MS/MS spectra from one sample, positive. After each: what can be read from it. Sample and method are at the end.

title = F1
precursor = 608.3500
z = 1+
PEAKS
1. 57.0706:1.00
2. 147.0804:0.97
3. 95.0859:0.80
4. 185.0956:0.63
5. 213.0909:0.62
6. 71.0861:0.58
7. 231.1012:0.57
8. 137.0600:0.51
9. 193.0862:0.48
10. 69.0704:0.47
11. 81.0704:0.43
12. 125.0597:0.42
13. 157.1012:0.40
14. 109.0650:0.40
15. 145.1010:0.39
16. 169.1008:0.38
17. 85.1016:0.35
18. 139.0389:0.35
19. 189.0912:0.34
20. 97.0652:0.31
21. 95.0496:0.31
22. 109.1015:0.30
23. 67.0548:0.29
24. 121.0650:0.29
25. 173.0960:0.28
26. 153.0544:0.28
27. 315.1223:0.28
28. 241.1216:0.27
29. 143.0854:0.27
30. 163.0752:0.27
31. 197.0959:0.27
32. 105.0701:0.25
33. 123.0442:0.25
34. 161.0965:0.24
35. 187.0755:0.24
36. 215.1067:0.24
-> Ion formula probably C33H51O10+. What was isolated is the M+1 isotope of that ion. Confidence 0.89. Elutes at 7.1 min.

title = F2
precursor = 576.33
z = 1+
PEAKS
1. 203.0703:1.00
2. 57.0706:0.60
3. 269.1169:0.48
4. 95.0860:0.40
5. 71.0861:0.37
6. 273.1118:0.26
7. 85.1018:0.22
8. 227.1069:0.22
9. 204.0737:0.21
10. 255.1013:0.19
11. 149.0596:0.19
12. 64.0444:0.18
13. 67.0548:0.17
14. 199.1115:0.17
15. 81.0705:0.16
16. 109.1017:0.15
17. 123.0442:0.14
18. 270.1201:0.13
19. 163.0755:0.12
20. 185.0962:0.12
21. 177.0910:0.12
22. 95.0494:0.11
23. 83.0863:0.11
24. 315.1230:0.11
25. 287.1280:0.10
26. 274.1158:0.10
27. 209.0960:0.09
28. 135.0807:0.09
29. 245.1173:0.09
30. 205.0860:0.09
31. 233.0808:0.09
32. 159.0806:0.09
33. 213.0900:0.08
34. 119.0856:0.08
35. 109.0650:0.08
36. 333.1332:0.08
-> Low-mass fragments fit 95.0860 C7H11+, 85.1018 C6H13+, 81.0705 C6H9+, 71.0861 C5H11+, 67.0548 C5H7+. Elutes at 7.2 min.

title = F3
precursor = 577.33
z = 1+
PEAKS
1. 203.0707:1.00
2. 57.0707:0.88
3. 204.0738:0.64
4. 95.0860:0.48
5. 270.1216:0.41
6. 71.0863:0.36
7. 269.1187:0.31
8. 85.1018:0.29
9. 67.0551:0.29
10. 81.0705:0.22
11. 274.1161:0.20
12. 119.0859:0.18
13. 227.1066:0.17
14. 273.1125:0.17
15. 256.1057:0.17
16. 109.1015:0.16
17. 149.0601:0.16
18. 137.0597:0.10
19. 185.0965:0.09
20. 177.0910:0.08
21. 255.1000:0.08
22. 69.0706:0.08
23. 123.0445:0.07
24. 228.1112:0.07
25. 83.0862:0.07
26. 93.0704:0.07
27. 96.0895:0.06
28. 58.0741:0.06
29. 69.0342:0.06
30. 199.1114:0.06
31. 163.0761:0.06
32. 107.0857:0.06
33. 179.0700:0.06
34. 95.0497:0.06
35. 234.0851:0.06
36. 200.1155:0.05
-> Low-mass fragments fit 119.0859 C9H11+, 109.1015 C8H13+, 95.0860 C7H11+, 85.1018 C6H13+, 81.0705 C6H9+. Elutes at 7.2 min.

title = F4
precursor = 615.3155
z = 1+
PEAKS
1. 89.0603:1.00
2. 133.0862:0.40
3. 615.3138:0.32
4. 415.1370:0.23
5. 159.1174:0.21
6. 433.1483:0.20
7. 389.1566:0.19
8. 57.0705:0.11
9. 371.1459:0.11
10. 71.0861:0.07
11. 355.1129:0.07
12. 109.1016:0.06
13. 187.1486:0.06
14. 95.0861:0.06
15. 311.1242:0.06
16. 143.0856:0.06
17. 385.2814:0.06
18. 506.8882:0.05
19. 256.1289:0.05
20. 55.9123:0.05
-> Low-mass fragments fit 143.0856 C11H11+, 109.1016 C8H13+, 95.0861 C7H11+, 89.0603 C4H9O2+, 71.0861 C5H11+. Possible markers: 89.0603 (polyethylene glycol unit). Elutes at 7.2 min.

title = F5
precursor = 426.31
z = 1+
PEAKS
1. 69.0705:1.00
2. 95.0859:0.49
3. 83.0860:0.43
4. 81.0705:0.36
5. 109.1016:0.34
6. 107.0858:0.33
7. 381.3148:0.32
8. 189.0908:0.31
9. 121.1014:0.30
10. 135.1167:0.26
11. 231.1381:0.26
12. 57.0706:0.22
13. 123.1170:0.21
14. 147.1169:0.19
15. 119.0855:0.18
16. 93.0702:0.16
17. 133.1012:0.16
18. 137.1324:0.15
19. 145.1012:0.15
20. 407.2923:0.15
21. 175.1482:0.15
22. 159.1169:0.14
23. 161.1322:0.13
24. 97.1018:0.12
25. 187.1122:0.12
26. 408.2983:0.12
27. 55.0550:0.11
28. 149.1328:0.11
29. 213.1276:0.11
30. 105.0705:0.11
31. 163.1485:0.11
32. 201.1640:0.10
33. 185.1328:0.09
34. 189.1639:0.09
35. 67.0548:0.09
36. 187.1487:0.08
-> Ion formula probably C28H41O3+. What was isolated is the M+1 isotope of that ion. Confidence 0.53. Elutes at 7.2 min.

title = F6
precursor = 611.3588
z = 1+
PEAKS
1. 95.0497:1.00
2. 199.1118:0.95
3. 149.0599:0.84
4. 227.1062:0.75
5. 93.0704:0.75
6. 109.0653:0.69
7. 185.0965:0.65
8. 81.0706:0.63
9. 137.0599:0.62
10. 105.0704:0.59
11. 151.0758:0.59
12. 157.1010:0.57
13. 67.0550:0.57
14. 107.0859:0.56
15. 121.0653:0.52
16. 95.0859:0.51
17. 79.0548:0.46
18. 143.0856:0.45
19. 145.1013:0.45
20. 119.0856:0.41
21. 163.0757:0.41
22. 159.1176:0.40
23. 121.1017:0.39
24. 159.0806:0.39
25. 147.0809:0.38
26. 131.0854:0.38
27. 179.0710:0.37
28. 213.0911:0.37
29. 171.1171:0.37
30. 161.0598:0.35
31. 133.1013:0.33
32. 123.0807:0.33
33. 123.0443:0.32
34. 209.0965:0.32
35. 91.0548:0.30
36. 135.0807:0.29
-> Low-mass fragments fit 137.0599 C8H9O2+, 109.0653 C7H9O+, 105.0704 C8H9+, 95.0497 C6H7O+, 93.0704 C7H9+. Elutes at 7.3 min.

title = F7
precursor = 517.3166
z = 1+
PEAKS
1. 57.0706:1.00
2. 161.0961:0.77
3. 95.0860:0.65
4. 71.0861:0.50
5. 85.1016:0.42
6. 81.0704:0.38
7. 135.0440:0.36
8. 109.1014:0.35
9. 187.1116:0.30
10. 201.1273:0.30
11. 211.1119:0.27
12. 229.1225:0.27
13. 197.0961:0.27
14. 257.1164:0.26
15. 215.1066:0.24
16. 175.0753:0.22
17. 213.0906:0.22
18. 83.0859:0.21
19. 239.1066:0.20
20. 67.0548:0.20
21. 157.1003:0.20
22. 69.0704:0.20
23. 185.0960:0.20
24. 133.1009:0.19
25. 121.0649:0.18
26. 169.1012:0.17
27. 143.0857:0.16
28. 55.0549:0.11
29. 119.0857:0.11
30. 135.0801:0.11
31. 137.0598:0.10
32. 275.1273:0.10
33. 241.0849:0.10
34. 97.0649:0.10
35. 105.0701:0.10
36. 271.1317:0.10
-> Low-mass fragments fit 109.1014 C8H13+, 95.0860 C7H11+, 85.1016 C6H13+, 81.0704 C6H9+, 71.0861 C5H11+. Elutes at 7.3 min.

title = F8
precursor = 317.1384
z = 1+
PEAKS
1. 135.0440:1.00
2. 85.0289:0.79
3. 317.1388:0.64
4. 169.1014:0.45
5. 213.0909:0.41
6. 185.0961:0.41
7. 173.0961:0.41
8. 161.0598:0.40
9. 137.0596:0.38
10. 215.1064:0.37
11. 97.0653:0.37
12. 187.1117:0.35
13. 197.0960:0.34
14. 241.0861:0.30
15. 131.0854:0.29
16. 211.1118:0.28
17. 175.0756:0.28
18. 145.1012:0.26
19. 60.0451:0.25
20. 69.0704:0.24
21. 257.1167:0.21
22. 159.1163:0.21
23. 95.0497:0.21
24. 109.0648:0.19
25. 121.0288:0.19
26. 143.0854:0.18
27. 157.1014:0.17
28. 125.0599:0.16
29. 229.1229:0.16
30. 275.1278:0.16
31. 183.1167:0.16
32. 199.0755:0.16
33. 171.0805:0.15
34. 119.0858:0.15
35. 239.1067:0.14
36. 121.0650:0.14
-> Low-mass fragments fit 169.1014 C13H13+, 131.0854 C10H11+, 97.0653 C6H9O+, 85.0289 C4H5O2+, 69.0704 C5H9+. Elutes at 7.3 min.

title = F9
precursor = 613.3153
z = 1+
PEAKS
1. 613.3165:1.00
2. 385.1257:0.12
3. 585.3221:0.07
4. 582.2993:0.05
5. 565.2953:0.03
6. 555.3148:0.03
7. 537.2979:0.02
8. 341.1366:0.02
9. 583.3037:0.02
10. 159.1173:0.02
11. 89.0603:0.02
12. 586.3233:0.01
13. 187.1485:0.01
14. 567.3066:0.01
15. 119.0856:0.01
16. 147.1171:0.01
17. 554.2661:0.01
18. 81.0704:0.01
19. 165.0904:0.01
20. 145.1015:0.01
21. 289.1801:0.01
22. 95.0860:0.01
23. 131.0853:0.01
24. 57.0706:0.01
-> Low-mass fragments fit 147.1171 C11H15+, 119.0856 C9H11+, 89.0603 C4H9O2+, 81.0704 C6H9+. Possible markers: 89.0603 (polyethylene glycol unit). Elutes at 7.3 min.

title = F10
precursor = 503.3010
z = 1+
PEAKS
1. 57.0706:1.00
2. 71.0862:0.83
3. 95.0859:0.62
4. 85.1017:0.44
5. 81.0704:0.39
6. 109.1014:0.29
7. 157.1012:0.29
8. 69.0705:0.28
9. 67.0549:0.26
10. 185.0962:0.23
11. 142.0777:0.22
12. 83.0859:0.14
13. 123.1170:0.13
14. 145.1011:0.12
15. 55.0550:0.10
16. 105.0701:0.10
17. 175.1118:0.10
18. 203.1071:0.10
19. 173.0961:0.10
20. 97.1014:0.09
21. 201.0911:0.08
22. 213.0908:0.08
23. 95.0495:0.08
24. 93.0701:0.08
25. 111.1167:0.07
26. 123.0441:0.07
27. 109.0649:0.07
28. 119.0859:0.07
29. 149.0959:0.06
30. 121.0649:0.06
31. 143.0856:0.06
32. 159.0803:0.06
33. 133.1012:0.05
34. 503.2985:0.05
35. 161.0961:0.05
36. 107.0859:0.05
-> Low-mass fragments fit 109.1014 C8H13+, 95.0859 C7H11+, 85.1017 C6H13+, 81.0704 C6H9+, 71.0862 C5H11+. Elutes at 7.3 min.

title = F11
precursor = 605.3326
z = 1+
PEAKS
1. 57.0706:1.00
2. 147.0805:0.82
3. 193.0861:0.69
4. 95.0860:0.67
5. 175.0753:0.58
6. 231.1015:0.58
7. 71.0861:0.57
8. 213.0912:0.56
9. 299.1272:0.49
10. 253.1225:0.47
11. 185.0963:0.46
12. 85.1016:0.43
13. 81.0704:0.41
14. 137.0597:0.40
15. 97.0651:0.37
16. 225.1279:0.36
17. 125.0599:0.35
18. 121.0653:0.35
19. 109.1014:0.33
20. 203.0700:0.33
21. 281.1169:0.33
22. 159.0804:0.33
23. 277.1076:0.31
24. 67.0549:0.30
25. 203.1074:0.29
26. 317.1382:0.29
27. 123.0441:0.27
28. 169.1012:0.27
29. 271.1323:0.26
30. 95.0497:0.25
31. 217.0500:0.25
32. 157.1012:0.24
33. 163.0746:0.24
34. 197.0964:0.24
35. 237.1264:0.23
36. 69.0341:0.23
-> Low-mass fragments fit 97.0651 C6H9O+, 95.0860 C7H11+, 85.1016 C6H13+, 81.0704 C6H9+, 71.0861 C5H11+. Elutes at 7.3 min.

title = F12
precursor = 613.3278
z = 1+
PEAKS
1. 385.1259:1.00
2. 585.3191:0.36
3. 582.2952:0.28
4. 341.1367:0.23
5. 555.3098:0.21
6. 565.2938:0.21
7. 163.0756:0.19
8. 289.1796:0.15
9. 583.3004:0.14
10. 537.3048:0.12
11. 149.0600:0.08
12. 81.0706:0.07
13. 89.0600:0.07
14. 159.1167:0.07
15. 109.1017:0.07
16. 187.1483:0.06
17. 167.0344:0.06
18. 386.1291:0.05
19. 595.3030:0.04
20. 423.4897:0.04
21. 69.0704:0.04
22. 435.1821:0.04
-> Low-mass fragments fit 109.1017 C8H13+, 89.0600 C4H9O2+. Elutes at 7.3 min.

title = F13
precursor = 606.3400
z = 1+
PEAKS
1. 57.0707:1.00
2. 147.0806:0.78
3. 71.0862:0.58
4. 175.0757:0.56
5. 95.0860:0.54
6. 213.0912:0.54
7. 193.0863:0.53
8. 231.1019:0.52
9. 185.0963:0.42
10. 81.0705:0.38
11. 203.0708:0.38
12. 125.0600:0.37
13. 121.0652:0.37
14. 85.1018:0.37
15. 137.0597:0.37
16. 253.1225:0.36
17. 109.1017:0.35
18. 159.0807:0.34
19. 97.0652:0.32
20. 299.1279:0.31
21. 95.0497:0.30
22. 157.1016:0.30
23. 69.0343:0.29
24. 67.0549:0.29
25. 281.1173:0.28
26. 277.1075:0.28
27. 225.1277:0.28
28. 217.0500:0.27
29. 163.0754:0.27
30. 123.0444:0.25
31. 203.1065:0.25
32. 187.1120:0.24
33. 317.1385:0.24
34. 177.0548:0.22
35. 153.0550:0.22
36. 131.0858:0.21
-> Low-mass fragments fit 125.0600 C7H9O2+, 121.0652 C8H9O+, 95.0860 C7H11+, 85.1018 C6H13+, 81.0705 C6H9+. Elutes at 7.3 min.

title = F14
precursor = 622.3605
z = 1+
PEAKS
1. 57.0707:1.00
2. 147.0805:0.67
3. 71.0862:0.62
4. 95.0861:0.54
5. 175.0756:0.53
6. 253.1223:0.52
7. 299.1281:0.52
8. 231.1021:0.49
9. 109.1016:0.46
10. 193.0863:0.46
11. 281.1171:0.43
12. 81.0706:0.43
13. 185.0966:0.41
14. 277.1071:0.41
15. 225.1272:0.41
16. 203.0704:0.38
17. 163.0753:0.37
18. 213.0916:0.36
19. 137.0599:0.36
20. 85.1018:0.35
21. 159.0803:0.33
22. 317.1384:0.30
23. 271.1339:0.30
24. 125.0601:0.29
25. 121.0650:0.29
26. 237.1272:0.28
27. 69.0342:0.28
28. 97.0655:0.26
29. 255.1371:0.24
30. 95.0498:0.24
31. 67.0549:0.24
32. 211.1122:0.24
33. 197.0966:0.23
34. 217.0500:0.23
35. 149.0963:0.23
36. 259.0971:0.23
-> Low-mass fragments fit 137.0599 C8H9O2+, 125.0601 C7H9O2+, 109.1016 C8H13+, 95.0861 C7H11+, 85.1018 C6H13+. Elutes at 7.3 min.

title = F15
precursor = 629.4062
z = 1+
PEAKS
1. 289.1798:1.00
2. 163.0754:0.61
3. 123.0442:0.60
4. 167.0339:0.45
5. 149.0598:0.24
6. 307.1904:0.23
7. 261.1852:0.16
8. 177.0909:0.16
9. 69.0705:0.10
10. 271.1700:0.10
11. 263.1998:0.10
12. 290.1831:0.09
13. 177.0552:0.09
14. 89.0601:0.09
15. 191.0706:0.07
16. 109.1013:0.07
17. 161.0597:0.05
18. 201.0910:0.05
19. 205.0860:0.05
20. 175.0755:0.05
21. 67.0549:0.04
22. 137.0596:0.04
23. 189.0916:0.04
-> Low-mass fragments fit 123.0442 C7H7O2+, 109.1013 C8H13+, 89.0601 C4H9O2+, 69.0705 C5H9+. Elutes at 7.3 min.

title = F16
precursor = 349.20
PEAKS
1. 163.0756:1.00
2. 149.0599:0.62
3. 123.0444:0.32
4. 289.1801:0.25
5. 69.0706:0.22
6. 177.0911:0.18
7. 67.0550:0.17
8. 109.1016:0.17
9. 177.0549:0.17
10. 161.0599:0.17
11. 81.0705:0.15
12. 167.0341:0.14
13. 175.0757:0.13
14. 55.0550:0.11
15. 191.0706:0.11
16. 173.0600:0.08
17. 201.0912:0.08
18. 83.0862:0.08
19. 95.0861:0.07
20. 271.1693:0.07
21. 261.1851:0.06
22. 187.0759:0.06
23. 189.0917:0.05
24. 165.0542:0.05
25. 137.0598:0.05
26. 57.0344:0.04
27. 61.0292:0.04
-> Low-mass fragments fit 123.0444 C7H7O2+, 109.1016 C8H13+, 95.0861 C7H11+, 83.0862 C6H11+, 81.0705 C6H9+. Elutes at 7.3 min.

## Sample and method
Organism: Euphorbiaceae
MS platform: Q-Exactive Plus
Preparation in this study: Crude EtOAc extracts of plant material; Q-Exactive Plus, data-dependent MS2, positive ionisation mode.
Extract: ethyl acetate
Setting: New Caledonia
Material: plant crude extract
Method: Q-Exactive Plus, ddMS2, positive mode
Project: New Caledonian Euphorbiaceae part1
Tags: euphorbiaceae, new-caledonia
Repository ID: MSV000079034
